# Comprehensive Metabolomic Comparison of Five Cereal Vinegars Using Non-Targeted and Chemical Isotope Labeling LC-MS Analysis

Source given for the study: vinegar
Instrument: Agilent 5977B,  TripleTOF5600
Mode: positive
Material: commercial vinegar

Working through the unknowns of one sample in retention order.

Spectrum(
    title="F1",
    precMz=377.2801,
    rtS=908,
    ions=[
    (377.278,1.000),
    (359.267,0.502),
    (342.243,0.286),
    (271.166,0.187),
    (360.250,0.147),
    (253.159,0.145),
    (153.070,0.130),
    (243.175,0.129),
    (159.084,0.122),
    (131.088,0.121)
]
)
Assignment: Ion formula probably C22H37N2O3+.
Fragment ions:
  m/z 153.070 C12H9+
  m/z 243.175 C17H23O+
  m/z 342.243 C22H32NO2+
  m/z 359.267 C22H35N2O2+
  m/z 377.278 C22H37N2O3+ precursor

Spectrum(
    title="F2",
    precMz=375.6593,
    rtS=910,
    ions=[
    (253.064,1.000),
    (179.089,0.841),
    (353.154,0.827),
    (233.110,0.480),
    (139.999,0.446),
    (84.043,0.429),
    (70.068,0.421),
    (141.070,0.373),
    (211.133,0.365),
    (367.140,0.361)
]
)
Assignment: By mass alone: 141.070 C11H9+.

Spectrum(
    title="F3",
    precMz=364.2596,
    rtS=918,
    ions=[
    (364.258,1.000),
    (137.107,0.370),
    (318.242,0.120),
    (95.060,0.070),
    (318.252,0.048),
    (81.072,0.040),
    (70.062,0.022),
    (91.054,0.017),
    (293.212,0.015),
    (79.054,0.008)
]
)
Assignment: Ion formula probably C20H34N3O3+.
Chance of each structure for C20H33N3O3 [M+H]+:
  Cc1nn(C)c(C)c1C(C)C(=O)NC(CCC(=O)O)CC1CCCCC1 (0.11)
  not listed (0.89)
Fragment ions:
  m/z 91.054 C7H7+
  m/z 95.060 C5H7N2+
  m/z 137.107 C8H13N2+
  m/z 293.212 C18H29O3+
  m/z 364.258 C20H34N3O3+ precursor

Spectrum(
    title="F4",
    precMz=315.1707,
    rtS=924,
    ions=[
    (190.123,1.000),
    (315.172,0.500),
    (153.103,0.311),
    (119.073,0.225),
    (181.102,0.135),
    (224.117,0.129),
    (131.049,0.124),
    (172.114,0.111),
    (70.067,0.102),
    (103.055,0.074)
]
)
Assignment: Likely formula C18H22N2O3 ([M+H]+, ion C18H23N2O3+).
Fragment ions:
  m/z 103.055 C8H7+
  m/z 119.073 C8H9N+•
  m/z 131.049 C9H7O+
  m/z 153.103 C8H13N2O+
  m/z 181.102 C14H13+
  m/z 190.123 C12H16NO+
  m/z 224.117 C11H16N2O3+•
  m/z 315.172 C18H23N2O3+ precursor

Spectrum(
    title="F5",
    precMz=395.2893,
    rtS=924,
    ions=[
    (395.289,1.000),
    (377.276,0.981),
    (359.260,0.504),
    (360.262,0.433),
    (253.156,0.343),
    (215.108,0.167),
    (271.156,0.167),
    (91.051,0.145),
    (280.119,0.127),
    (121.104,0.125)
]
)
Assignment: Ion formula probably C22H39N2O4+. The call may need more than this one scan.

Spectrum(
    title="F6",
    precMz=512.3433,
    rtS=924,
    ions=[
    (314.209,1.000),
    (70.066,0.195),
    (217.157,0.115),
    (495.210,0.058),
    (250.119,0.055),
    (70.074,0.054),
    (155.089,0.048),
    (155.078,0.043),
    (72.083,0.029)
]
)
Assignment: Ion formula probably C25H46N5O6+. The call may need more than this one scan.
Fragment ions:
  m/z 70.066 C4H8N+
  m/z 217.157 C13H19N3+•
  m/z 250.119 C12H16N3O3+
  m/z 314.209 C15H28N3O4+

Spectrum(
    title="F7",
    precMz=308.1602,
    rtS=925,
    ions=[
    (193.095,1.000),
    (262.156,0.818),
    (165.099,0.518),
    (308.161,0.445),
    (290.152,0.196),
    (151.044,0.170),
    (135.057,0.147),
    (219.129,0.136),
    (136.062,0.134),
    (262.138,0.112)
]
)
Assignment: Losses from the precursor: H2O to 290.152, CH2O2 to 262.156.

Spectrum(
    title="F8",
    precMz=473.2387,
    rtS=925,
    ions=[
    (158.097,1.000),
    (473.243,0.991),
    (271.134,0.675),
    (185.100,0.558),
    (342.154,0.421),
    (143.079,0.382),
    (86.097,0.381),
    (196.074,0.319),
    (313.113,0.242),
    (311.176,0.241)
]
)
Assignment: By mass alone: 158.097 C11H12N+, 86.097 C5H12N+. Commonly read as 86.097 (leucine or isoleucine immonium), though other structures fit.

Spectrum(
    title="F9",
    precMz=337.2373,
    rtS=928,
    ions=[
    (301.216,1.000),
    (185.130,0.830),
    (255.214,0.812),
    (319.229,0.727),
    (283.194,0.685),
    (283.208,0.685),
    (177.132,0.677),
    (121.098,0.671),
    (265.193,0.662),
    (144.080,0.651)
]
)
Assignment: Likely formula C20H32O4 ([M+H]+, ion C20H33O4+). Some main peaks are unassigned, so the spectrum may be mixed.

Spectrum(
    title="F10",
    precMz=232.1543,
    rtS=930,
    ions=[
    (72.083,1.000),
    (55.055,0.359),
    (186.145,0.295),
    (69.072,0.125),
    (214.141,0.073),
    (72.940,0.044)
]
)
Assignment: Ion formula probably C11H22NO4+. The call may need more than this one scan. Some main peaks are unassigned, so the spectrum may be mixed.

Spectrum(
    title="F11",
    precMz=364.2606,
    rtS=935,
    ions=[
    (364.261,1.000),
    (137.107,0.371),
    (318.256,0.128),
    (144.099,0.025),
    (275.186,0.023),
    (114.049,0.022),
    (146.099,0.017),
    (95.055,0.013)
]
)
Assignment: Losses from the precursor: CH2O2 to 318.256. By mass alone: 137.107 C8H13N2+. Ranked ion formulas (unconfirmed): C20H34N3O3+, score 0.28.

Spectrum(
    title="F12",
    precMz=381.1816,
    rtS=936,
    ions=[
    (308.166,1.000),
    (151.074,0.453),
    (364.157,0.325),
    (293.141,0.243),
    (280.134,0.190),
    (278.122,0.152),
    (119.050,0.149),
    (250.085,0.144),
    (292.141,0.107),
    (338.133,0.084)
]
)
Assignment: Losses from the precursor: NH3 to 364.157. Ranked ion formulas (unconfirmed): C18H27FN4O2P+, score 0.90.

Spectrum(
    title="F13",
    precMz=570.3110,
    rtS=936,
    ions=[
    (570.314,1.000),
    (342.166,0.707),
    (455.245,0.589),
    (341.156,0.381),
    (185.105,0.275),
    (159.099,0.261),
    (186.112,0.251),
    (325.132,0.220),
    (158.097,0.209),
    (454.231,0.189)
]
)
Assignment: Likely formula C29H40N6O6 ([M+H]+, ion C29H41N6O6+). The selected precursor is its M+1 isotope peak.

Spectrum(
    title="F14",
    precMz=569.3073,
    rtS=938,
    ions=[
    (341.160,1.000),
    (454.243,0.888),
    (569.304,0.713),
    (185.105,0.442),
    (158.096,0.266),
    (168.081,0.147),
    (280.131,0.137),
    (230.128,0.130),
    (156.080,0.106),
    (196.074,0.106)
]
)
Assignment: By mass alone: 156.080 C11H10N+.

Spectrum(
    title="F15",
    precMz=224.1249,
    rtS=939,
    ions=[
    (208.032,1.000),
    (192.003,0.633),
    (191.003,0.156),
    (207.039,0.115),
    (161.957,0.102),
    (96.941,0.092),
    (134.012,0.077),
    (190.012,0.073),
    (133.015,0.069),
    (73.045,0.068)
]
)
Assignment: Composition C10H19NNaO3+; not identified further. Another ion of the same compound would help confirm this. Some main peaks are unassigned, so the spectrum may be mixed.

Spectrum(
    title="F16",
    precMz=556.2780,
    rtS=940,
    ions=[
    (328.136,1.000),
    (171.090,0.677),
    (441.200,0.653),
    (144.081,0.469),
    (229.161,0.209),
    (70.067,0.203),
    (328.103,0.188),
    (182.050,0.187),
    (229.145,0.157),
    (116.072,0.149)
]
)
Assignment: By mass alone: 144.081 C10H10N+, 116.072 C5H10NO2+.

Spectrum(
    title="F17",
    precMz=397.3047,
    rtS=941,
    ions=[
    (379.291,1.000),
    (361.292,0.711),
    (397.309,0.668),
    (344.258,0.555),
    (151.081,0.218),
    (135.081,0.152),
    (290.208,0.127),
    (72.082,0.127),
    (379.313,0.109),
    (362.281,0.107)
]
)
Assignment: Ion formula probably C22H41N2O4+. The call may need more than this one scan.

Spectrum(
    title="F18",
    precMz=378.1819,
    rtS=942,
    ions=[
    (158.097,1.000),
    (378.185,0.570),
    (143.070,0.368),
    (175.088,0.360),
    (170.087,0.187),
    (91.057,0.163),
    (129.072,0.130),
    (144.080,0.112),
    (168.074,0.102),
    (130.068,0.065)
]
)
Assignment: Ion formula probably C22H24N3O3+.
Fragment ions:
  m/z 143.070 C7H11O3+
  m/z 144.080 C10H10N+
  m/z 158.097 C11H12N+
  m/z 175.088 C10H11N2O+
  m/z 378.185 C22H24N3O3+ precursor

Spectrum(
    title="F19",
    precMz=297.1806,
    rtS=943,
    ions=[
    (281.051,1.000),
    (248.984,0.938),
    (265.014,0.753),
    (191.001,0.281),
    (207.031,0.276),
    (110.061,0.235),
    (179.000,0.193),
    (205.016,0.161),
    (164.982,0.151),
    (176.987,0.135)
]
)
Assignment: Likely siloxane background ion. Possibly formed in the source.

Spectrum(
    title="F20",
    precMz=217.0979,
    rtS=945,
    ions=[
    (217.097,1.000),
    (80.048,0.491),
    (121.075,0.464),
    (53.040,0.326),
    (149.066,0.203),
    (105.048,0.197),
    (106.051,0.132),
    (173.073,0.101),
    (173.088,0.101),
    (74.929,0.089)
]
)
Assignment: By mass alone: 53.040 C4H5+.

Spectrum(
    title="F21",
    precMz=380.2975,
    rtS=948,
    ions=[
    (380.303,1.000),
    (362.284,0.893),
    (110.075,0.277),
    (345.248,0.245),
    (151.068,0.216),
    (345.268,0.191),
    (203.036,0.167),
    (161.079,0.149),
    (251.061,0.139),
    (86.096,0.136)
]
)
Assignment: Ion formula probably C22H39N2O3+. The selected precursor is its M+1 isotope peak.

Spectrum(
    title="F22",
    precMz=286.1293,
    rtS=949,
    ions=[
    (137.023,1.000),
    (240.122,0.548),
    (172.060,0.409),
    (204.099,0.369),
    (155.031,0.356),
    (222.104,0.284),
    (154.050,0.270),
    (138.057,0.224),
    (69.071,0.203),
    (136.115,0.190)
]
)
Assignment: Likely formula C13H19NO6 ([M+H]+, ion C13H20NO6+). Likely class: Carboxylic acids and derivatives.
Fragment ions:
  m/z 69.071 C5H9+
  m/z 137.023 C7H5O3+
  m/z 154.050 C7H8NO3+
  m/z 172.060 C7H10NO4+
  m/z 240.122 C12H18NO4+

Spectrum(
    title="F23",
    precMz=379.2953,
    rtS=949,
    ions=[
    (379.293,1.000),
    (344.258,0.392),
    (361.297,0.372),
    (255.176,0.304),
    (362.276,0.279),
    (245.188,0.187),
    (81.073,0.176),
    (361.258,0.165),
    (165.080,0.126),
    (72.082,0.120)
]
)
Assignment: Losses from the precursor: H2O + NH3 to 344.258.

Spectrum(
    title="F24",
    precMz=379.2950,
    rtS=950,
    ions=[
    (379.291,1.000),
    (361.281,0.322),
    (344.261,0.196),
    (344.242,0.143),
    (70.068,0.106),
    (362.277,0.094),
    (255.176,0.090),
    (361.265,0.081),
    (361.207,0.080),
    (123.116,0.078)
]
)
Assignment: No confident match or formula.

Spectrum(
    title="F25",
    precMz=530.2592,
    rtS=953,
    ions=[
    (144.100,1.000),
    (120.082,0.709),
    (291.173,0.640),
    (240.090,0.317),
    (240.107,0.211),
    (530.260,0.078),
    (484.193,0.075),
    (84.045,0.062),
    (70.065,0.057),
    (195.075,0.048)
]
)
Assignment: By mass alone: 120.082 C8H10N+, 84.045 C4H6NO+, 70.065 C4H8N+. Commonly read as 120.082 (phenylalanine immonium), though other structures fit.

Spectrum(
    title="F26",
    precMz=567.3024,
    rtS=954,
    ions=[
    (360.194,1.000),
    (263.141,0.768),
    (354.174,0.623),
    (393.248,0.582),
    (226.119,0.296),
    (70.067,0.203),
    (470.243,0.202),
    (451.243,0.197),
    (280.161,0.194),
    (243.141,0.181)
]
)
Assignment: No annotation.

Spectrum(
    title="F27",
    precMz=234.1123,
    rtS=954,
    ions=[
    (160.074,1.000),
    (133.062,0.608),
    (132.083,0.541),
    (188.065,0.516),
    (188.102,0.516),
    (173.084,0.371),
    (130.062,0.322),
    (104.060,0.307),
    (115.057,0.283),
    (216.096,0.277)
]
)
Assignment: Likely formula C13H15NO3 ([M+H]+, ion C13H16NO3+). Some main peaks are unassigned, so the spectrum may be mixed.

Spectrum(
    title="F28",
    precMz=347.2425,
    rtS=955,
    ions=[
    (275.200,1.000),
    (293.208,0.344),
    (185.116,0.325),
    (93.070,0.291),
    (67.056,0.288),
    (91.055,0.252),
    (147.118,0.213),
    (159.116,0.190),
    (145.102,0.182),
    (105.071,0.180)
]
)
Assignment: Ion formula probably C18H35O6+. Likely class: Fatty Acyls.
Chance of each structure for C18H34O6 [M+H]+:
  Phloionic acid, O=C(O)CCCCCCCC(O)C(O)CCCCCCCC(=O)O (0.38)
  not listed (0.62)
Fragment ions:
  m/z 91.055 C7H7+
  m/z 93.070 C7H9+
  m/z 105.071 C8H9+
  m/z 145.102 C11H13+
  m/z 147.118 C11H15+
  m/z 159.116 C12H15+
  m/z 275.200 C18H27O2+

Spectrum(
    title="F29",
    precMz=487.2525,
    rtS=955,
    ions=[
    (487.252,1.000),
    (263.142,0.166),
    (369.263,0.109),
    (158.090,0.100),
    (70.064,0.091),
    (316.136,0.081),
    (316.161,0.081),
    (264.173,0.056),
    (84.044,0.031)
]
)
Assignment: Likely formula C25H36N4O7 ([M+H-H2O]+, ion C25H35N4O6+). A better scan would help confirm this.
Fragment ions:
  m/z 70.064 C4H8N+
  m/z 84.044 C4H6NO+
  m/z 316.136 C12H20N4O6+•
  m/z 316.161 C14H24N2O6+•
  m/z 487.252 C25H35N4O6+ precursor

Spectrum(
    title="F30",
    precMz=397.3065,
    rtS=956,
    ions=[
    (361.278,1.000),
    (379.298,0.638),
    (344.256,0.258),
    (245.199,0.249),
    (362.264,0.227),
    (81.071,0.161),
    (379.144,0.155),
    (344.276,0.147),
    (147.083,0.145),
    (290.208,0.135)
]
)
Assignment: Ion formula probably C22H41N2O4+.

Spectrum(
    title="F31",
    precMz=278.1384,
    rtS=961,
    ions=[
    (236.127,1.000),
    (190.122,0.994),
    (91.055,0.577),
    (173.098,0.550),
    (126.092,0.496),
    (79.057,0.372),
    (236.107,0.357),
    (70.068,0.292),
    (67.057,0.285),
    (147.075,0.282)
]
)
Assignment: Likely formula C15H19NO4 ([M+H]+, ion C15H20NO4+).

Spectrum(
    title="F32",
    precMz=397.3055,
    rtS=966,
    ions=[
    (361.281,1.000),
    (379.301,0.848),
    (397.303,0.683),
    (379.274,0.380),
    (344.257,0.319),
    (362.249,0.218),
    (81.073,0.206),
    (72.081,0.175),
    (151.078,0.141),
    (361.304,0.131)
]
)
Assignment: Ion formula probably C22H41N2O4+. The call may need more than this one scan.

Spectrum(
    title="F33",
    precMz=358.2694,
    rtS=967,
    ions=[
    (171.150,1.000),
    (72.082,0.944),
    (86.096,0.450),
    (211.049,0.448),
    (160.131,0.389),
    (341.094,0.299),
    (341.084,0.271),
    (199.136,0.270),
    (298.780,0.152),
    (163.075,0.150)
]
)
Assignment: By mass alone: 86.096 C5H12N+. Commonly read as 86.096 (leucine or isoleucine immonium), though other structures fit.

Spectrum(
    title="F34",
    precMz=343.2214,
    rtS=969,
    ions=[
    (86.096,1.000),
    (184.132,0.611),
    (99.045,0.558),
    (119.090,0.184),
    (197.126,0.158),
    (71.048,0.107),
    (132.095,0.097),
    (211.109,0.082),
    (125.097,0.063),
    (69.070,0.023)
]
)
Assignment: Likely formula C17H30N2O5 ([M+H]+, ion C17H31N2O5+). Likely class: Carboxylic acids and derivatives.
Fragment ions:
  m/z 71.048 C4H7O+
  m/z 86.096 C5H12N+
  m/z 99.045 C5H7O2+
  m/z 125.097 C8H13O+
  m/z 184.132 C10H18NO2+
  m/z 211.109 C10H15N2O3+
